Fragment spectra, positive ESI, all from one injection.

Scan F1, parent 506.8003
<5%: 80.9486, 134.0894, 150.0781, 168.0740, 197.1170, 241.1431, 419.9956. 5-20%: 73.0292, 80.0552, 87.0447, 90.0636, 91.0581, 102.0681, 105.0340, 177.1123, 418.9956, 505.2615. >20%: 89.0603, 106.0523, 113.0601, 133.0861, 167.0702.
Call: By mass alone: 113.0601 C6H9O2+, 89.0603 C4H9O2+, 87.0447 C4H7O2+, 73.0292 C3H5O2+. No formula scored well. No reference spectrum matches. Retention 581 s.

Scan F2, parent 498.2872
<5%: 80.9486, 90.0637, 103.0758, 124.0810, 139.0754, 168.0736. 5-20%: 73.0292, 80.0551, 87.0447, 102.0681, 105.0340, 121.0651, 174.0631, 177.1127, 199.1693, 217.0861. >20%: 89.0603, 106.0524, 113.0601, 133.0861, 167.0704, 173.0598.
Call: By mass alone: 121.0651 C8H9O+, 113.0601 C6H9O2+, 89.0603 C4H9O2+, 87.0447 C4H7O2+, 73.0292 C3H5O2+. No formula scored well. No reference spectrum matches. Retention 582 s.

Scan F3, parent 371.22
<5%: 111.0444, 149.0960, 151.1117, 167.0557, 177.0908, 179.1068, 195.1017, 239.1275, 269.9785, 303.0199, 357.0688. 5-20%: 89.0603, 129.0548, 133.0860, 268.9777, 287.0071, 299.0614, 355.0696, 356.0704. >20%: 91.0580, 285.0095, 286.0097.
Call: By mass alone: 129.0548 C6H9O3+, 89.0603 C4H9O2+. No formula scored well. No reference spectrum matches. Retention 582 s.

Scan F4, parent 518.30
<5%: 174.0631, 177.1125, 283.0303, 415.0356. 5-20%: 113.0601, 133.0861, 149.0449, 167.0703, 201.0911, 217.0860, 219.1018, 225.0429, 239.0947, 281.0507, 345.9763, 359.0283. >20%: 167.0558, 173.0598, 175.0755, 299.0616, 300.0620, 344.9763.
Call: Reads as siloxane background ion. A better scan would help confirm this. Confidence 0.93. Retention 583 s.

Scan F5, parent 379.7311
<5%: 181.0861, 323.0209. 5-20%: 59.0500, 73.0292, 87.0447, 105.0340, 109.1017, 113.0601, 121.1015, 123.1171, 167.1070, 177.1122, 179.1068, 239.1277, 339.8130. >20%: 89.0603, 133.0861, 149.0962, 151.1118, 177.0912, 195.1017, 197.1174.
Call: By mass alone: 123.1171 C9H15+, 121.1015 C9H13+, 113.0601 C6H9O2+, 109.1017 C8H13+, 89.0603 C4H9O2+, 87.0447 C4H7O2+, 73.0292 C3H5O2+, 59.0500 C3H7O+. No formula scored well. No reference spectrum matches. Retention 583 s.

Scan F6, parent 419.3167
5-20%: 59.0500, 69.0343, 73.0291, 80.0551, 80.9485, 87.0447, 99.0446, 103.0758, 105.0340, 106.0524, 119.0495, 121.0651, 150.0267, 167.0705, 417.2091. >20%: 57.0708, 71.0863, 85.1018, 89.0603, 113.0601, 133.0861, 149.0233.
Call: By mass alone: 121.0651 C8H9O+, 113.0601 C6H9O2+, 103.0758 C5H11O2+, 99.0446 C5H7O2+, 89.0603 C4H9O2+, 87.0447 C4H7O2+, 85.1018 C6H13+, 73.0291 C3H5O2+, 71.0863 C5H11+, 69.0343 C4H5O+, 59.0500 C3H7O+. No formula scored well. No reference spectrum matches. Retention 583 s.

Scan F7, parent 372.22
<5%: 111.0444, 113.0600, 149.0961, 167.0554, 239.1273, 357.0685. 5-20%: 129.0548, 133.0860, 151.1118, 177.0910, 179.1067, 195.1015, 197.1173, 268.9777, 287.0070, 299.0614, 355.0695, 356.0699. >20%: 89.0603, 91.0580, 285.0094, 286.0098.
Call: Reads as siloxane background ion. Confidence 0.95. Retention 584 s.

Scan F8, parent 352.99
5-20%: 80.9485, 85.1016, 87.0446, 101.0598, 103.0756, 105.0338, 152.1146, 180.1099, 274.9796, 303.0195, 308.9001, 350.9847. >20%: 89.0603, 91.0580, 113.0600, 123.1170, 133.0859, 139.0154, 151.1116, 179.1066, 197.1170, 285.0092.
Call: By mass alone: 123.1170 C9H15+, 113.0600 C6H9O2+, 103.0756 C5H11O2+, 101.0598 C5H9O2+, 89.0603 C4H9O2+, 87.0446 C4H7O2+, 85.1016 C6H13+. No formula scored well. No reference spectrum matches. Retention 584 s.

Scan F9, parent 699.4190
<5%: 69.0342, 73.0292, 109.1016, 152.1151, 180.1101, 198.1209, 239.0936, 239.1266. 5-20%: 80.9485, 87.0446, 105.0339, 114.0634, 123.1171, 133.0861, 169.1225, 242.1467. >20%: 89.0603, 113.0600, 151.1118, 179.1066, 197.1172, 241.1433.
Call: By mass alone: 123.1171 C9H15+, 113.0600 C6H9O2+, 89.0603 C4H9O2+, 87.0446 C4H7O2+. No formula scored well. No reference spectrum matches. Retention 585 s.

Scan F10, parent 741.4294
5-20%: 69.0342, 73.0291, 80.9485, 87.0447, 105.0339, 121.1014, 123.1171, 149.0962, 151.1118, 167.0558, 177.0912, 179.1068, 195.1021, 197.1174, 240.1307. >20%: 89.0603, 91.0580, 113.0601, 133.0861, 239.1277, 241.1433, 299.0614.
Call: By mass alone: 123.1171 C9H15+, 121.1014 C9H13+, 113.0601 C6H9O2+, 89.0603 C4H9O2+, 87.0447 C4H7O2+, 73.0291 C3H5O2+, 69.0342 C4H5O+. No formula scored well. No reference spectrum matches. Retention 586 s.

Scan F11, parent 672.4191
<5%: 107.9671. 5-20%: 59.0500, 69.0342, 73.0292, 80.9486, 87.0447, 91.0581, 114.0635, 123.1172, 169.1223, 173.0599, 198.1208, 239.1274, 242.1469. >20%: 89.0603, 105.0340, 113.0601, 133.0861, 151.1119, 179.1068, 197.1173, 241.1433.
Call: By mass alone: 123.1172 C9H15+, 113.0601 C6H9O2+, 89.0603 C4H9O2+, 87.0447 C4H7O2+, 73.0292 C3H5O2+, 69.0342 C4H5O+, 59.0500 C3H7O+. No formula scored well. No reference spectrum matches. Retention 586 s.

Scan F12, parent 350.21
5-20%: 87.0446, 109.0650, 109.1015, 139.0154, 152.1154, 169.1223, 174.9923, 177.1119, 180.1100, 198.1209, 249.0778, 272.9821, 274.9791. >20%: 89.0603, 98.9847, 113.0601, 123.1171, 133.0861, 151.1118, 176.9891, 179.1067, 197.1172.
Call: By mass alone: 123.1171 C9H15+, 113.0601 C6H9O2+, 109.1015 C8H13+, 109.0650 C7H9O+, 89.0603 C4H9O2+, 87.0446 C4H7O2+. No formula scored well. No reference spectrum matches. Retention 586 s.

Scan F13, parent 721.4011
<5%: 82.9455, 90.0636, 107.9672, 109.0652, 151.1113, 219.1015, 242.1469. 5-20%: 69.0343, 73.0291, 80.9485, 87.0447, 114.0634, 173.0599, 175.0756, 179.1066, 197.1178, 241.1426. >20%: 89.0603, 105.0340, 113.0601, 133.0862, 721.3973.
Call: By mass alone: 113.0601 C6H9O2+, 89.0603 C4H9O2+, 87.0447 C4H7O2+, 73.0291 C3H5O2+, 69.0343 C4H5O+. No formula scored well. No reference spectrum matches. Retention 587 s.

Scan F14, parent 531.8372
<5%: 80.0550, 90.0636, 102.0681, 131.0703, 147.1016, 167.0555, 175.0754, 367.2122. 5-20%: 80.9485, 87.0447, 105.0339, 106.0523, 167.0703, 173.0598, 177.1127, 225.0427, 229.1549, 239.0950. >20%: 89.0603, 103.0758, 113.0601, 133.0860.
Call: By mass alone: 113.0601 C6H9O2+, 103.0758 C5H11O2+, 89.0603 C4H9O2+, 87.0447 C4H7O2+. No formula scored well. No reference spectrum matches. Retention 587 s.

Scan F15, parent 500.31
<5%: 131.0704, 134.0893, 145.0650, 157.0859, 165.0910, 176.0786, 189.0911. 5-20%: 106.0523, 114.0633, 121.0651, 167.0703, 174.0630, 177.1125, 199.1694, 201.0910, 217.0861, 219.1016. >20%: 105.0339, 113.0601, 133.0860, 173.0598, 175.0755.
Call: By mass alone: 121.0651 C8H9O+, 113.0601 C6H9O2+. No formula scored well. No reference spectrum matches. Retention 587 s.

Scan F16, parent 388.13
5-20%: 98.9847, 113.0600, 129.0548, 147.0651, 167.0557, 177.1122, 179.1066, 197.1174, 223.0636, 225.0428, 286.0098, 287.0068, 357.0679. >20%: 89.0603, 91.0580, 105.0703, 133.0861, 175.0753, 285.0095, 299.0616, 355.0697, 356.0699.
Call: By mass alone: 129.0548 C6H9O3+, 113.0600 C6H9O2+, 105.0703 C8H9+, 89.0603 C4H9O2+. No formula scored well. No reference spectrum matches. Retention 587 s.

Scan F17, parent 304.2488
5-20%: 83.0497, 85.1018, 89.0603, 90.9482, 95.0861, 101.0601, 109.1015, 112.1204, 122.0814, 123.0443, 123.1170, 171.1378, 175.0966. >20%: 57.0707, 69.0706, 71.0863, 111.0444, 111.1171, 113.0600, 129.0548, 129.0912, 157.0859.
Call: By mass alone: 129.0912 C7H13O2+, 122.0814 C4H12NO3+, 111.1171 C8H15+, 101.0601 C5H9O2+, 95.0861 C7H11+, 89.0603 C4H9O2+, 85.1018 C6H13+, 83.0497 C5H7O+, 71.0863 C5H11+, 69.0706 C5H9+, 57.0707 C4H9+. No formula scored well. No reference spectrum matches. Retention 587 s.

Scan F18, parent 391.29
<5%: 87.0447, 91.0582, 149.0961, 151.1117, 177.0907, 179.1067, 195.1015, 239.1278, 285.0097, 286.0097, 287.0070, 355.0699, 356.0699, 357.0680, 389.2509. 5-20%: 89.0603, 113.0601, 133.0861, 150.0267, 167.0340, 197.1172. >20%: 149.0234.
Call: By mass alone: 113.0601 C6H9O2+, 89.0603 C4H9O2+. No formula scored well. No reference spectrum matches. Retention 588 s.

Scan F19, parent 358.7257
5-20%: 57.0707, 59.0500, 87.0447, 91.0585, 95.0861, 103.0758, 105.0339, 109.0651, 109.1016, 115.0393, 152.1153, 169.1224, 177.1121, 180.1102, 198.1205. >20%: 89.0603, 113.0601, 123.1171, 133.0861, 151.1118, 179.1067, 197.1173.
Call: By mass alone: 123.1171 C9H15+, 115.0393 C5H7O3+, 113.0601 C6H9O2+, 109.1016 C8H13+, 109.0651 C7H9O+, 103.0758 C5H11O2+, 95.0861 C7H11+, 89.0603 C4H9O2+, 87.0447 C4H7O2+, 59.0500 C3H7O+. No formula scored well. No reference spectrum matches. Retention 588 s.

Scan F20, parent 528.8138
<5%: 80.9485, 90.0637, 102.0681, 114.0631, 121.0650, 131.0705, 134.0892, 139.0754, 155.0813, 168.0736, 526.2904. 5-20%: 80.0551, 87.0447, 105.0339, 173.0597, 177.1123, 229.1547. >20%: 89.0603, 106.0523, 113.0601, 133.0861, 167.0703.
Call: By mass alone: 113.0601 C6H9O2+, 89.0603 C4H9O2+, 87.0447 C4H7O2+. No formula scored well. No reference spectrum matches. Retention 588 s.

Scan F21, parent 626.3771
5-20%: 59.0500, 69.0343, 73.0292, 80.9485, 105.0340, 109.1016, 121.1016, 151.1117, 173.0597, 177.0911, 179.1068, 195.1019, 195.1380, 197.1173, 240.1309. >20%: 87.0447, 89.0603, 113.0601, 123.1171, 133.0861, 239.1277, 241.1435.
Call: By mass alone: 123.1171 C9H15+, 121.1016 C9H13+, 113.0601 C6H9O2+, 109.1016 C8H13+, 89.0603 C4H9O2+, 87.0447 C4H7O2+, 73.0292 C3H5O2+, 69.0343 C4H5O+, 59.0500 C3H7O+. No formula scored well. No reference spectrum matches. Retention 589 s.

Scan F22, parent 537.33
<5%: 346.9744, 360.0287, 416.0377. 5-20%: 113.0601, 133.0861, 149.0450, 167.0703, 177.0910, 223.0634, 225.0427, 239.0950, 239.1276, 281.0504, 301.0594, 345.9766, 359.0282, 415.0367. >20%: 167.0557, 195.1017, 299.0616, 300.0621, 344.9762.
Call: By mass alone: 149.0450 C5H9O5+, 113.0601 C6H9O2+. No formula scored well. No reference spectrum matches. Retention 589 s.

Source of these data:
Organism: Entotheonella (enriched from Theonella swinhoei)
Instrument: Q Exactive
Title: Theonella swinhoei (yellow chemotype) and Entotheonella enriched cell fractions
